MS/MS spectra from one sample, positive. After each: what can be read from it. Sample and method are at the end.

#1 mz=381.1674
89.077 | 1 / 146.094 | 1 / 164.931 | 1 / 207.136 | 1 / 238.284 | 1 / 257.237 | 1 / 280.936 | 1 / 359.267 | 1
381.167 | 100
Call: Best ion formula, uncertain: C21H26NaO5+. Another ion of the same compound would help confirm this. RT = 12.7 min CE 23.

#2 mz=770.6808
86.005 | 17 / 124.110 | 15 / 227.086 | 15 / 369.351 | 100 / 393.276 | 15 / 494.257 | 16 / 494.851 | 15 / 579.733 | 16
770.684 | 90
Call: Tentatively the lipid CE 26:6 (C53H84O2, [M+NH4]+). RT = 12.6 min CE 23.
Peaks: m/z 227.086 C18H11+; m/z 369.351 C27H45+; m/z 770.684 precursor

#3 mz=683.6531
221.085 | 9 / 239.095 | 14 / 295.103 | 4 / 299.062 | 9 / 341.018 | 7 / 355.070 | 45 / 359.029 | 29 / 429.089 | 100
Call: Reads as siloxane background ion. The spectrum may be mixed. RT = 12.6 min CE 23.

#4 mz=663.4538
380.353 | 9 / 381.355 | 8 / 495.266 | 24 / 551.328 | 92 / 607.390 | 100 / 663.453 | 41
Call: [M+H]+ of C42H63O4P, probably Tris(2,4-di-tert-butylphenyl)phosphate, CC(C)(C)c1ccc(OP(=O)(Oc2ccc(C(C)(C)C)cc2C(C)(C)C)Oc2ccc(C(C)(C)C)cc2C(C)(C)C)c(C(C)(C)C)c1. RT = 12.6 min CE 23.
Candidates for C42H63O4P [M+H]+, with the chance of each: Tris(2,4-di-tert-butylphenyl)phosphate, CC(C)(C)c1ccc(OP(=O)(Oc2ccc(C(C)(C)C)cc2C(C)(C)C)Oc2ccc(C(C)(C)C)cc2C(C)(C)C)c(C(C)(C)C)c1 78%; not listed 22%
Peaks: m/z 495.266 C30H40O4P+; m/z 551.328 C34H48O4P+; m/z 607.390 C38H56O4P+ (loss of C4H8); m/z 663.453 precursor

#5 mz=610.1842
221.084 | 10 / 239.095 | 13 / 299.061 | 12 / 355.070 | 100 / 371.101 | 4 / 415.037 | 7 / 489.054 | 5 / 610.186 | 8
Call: Reads as siloxane background ion. RT = 12.6 min CE 23.

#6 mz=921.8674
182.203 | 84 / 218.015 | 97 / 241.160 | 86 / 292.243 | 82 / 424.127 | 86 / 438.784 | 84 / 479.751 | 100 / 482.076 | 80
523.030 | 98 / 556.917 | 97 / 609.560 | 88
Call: Best ion formula, uncertain: C58H114NO6+. The selected precursor is its M+1 isotope peak. RT = 12.7 min CE 23.

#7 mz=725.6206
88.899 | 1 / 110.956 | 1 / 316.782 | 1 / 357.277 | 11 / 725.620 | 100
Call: Tentatively the lipid CE 22:3 (C49H82O2, [M+Na]+). A better scan would help confirm this. RT = 12.6 min CE 23.
Peaks: m/z 357.277 C22H38NaO2+; m/z 725.620 precursor

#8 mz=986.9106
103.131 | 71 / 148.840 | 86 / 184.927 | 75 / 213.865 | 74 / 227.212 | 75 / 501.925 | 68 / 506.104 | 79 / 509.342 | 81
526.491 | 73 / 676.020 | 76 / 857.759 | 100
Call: Likely formula C63H116O6 ([M+NH4]+, ion C63H120NO6+). Some main peaks are unassigned, so the spectrum may be mixed. RT = 12.6 min CE 23.

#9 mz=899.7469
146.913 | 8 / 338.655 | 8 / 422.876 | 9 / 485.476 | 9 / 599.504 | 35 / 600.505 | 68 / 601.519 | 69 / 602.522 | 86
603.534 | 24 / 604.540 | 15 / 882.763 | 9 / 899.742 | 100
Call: Composition C55H104KO6+; not identified further. Another ion of the same compound would help confirm this. RT = 12.7 min CE 23.

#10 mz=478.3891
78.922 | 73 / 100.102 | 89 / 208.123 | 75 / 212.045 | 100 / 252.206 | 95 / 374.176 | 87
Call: Best ion formula, uncertain: C29H52NO4+. A better scan would help confirm this. Some main peaks are unassigned, so the spectrum may be mixed. The spectrum may be mixed. RT = 12.6 min CE 23.

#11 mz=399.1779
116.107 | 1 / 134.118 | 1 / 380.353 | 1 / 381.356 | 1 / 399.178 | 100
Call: Best ion formula, uncertain: C21H28NaO6+. Another ion of the same compound would help confirm this. RT = 12.6 min CE 23.

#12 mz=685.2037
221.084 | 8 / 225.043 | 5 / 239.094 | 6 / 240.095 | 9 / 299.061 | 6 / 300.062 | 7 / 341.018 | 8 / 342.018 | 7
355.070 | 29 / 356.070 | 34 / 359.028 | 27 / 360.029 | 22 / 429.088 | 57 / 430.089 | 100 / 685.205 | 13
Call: Reads as siloxane background ion. RT = 12.6 min CE 23.

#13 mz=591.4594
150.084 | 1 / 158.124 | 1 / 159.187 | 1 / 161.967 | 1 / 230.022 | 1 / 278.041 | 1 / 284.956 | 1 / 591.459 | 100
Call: Composition C34H64NaO6+; not identified further. Another ion of the same compound would help confirm this. RT = 12.7 min CE 23.

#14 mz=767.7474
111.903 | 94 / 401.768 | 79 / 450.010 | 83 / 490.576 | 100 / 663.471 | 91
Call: Best ion formula, uncertain: C52H96NO2+. The selected precursor is its M+1 isotope peak. RT = 12.6 min CE 23.

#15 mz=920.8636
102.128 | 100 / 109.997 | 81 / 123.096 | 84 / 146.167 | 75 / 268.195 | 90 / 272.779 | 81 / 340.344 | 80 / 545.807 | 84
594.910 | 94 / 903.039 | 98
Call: Best ion formula, uncertain: C58H114NO6+. Some main peaks are unassigned, so the spectrum may be mixed. RT = 12.7 min CE 23.

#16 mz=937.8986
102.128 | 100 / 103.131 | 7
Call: Composition C59H118NO6+; not identified further. The selected precursor is its M+1 isotope peak. RT = 12.6 min CE 23.

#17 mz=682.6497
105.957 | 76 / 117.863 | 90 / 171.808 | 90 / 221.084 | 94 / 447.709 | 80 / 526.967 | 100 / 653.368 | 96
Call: Best ion formula, uncertain: C46H84NO2+. A better scan would help confirm this. Some main peaks are unassigned, so the spectrum may be mixed. RT = 12.6 min CE 23.

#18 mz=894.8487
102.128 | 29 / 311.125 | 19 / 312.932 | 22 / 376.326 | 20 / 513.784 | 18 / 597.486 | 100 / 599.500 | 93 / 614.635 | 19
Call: Best ion formula, uncertain: C56H112NO6+. Some main peaks are unassigned, so the spectrum may be mixed. RT = 12.6 min CE 23.

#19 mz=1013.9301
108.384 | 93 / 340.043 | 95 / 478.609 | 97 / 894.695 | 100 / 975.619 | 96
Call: Best ion formula, uncertain: C65H122NO6+. The selected precursor is its M+1 isotope peak. RT = 12.6 min CE 23.

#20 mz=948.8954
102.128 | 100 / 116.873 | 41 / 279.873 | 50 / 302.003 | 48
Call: Composition C60H118NO6+; not identified further. Some main peaks are unassigned, so the spectrum may be mixed. RT = 12.6 min CE 23.

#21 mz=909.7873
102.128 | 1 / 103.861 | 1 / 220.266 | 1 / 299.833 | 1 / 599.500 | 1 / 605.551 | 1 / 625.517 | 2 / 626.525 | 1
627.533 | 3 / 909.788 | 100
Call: Best ion formula, uncertain: C57H106NaO6+. RT = 12.7 min CE 23.
Peaks: m/z 599.500 C37H68NaO4+; m/z 605.551 C39H73O4+; m/z 625.517 C39H70NaO4+; m/z 626.525 C39H71NaO4+•; m/z 909.788 precursor

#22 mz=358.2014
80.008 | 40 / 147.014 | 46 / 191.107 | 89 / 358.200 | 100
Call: Best ion formula, uncertain: C21H28NO4+. RT = 12.7 min CE 23.
Peaks: m/z 191.107 C12H15O2+; m/z 358.200 precursor

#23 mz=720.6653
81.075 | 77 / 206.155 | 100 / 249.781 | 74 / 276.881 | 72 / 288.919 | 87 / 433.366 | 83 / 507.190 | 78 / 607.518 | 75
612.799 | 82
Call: Best ion formula, uncertain: C49H86NO2+. A better scan would help confirm this. Some main peaks are unassigned, so the spectrum may be mixed. RT = 12.6 min CE 23.

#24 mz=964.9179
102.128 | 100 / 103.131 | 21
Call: Best ion formula, uncertain: C61H120NO6+. The selected precursor is its M+2 isotope peak. RT = 12.6 min CE 23.

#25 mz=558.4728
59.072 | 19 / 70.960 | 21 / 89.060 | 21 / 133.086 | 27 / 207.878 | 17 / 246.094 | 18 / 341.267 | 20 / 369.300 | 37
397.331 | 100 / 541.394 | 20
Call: Best ion formula, uncertain: C32H64NO6+. RT = 12.6 min CE 23.
Peaks: m/z 369.300 C22H41O4+; m/z 397.331 C24H45O4+

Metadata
Species: Homo sapiens
MS platform: Thermo Orbitrap Exploris 240
Run details: time: 48 hours post infection; treatment: HCMV infection (TB40/E-GFP); strain: HFF-hTERT fibroblasts; material: cultured fibroblast cells
Study: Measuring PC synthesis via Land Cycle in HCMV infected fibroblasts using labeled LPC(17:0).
